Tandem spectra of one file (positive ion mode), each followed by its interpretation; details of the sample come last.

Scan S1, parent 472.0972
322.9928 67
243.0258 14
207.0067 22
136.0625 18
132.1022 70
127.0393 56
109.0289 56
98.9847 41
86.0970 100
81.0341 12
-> By mass alone: 136.0625 C5H6N5+, 132.1022 C6H14NO2+, 127.0393 C6H7O3+, 109.0289 C6H5O2+, 86.0970 C5H12N+, 81.0341 C5H5O+. Commonly read as 136.0625 (protonated adenine), 86.0970 (leucine or isoleucine immonium), though other structures fit. No formula scored well. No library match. Observed at 30 s.

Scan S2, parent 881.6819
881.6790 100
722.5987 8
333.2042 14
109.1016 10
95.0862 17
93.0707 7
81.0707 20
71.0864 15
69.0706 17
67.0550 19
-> By mass alone: 109.1016 C8H13+, 95.0862 C7H11+, 93.0707 C7H9+, 81.0707 C6H9+, 71.0864 C5H11+, 69.0706 C5H9+, 67.0550 C5H7+. No formula scored well. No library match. Observed at 285 s.

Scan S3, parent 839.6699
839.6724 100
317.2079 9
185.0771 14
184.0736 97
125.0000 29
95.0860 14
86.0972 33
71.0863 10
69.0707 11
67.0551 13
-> By mass alone: 95.0860 C7H11+, 86.0972 C5H12N+, 71.0863 C5H11+, 69.0707 C5H9+, 67.0551 C5H7+. No formula scored well. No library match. Observed at 317 s.

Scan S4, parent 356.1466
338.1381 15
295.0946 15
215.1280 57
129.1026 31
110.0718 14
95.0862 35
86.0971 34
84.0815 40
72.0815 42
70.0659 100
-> Precursor loses H2O to 338.1381, C2H8NO4P to 215.1280. By mass alone: 129.1026 C6H13N2O+, 110.0718 C5H8N3+, 95.0862 C7H11+, 86.0971 C5H12N+, 84.0815 C5H10N+, 72.0815 C4H10N+, 70.0659 C4H8N+. Commonly read as 86.0971 (leucine or isoleucine immonium), 84.0815 (lysine or pipecolate immonium), 70.0659 (proline immonium), though other structures fit. No formula scored well. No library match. Observed at 131 s.

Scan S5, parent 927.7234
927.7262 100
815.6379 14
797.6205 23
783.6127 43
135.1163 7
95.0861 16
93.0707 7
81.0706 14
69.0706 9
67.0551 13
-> By mass alone: 95.0861 C7H11+, 93.0707 C7H9+, 81.0706 C6H9+, 69.0706 C5H9+, 67.0551 C5H7+. No formula scored well. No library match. Observed at 294 s.

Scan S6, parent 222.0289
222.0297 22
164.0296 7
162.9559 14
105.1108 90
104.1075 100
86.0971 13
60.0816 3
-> Likely Phosphocholine, C[N+](C)(C)CCOP(=O)([O-])O (C5H14NO4P, [M+K]+). (p = 0.80). Observed at 20 s.
Peak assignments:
  86.0971: C5H12N+
  104.1075: C5H14NO+ choline
  162.9559: C2H5KO4P+ (C3H9N lost)
  222.0297: precursor
Structure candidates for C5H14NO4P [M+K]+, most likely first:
  Phosphocholine, C[N+](C)(C)CCOP(=O)([O-])O (80%)
  other (20%)

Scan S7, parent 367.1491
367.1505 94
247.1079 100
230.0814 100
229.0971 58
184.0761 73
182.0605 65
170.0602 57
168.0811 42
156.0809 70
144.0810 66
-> Possibly a dimer of the ion at 184.0761. Formula candidates: C17H23N2O7+ (83% of fragment height). If right, neutral C17H22N2O7, [M+H]+. Under C17H23N2O7+: peaks explained: 247.1079 C13H15N2O3+, 230.0814 C13H12NO3+, 184.0761 C12H10NO+, 182.0605 C12H8NO+, 170.0602 C11H8NO+, 168.0811 C12H10N+, 156.0809 C11H10N+, 144.0810 C10H10N+. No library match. Observed at 34 s.

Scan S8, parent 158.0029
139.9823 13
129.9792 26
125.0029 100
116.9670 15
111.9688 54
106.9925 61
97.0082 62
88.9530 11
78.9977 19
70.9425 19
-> No formula scored well. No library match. Observed at 450 s.

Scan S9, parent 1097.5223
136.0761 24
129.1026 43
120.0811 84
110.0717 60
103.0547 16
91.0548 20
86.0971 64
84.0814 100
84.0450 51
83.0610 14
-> By mass alone: 136.0761 C8H10NO+, 129.1026 C6H13N2O+, 120.0811 C8H10N+, 110.0717 C5H8N3+, 103.0547 C8H7+, 91.0548 C7H7+, 86.0971 C5H12N+, 84.0814 C5H10N+, 84.0450 C4H6NO+, 83.0610 C4H7N2+. Commonly read as 136.0761 (tyrosine immonium), 120.0811 (phenylalanine immonium), 110.0717 (histidine immonium), though other structures fit. No formula scored well. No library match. Observed at 149 s.

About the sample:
Organism: Mus musculus
MS platform: Q Exactive Plus
Latitude and longitude as deposited: 35.19 N, 97.44 W
Health: healthy
Extract: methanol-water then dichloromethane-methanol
Treatment: uninfected control
Material: lung tissue
Method: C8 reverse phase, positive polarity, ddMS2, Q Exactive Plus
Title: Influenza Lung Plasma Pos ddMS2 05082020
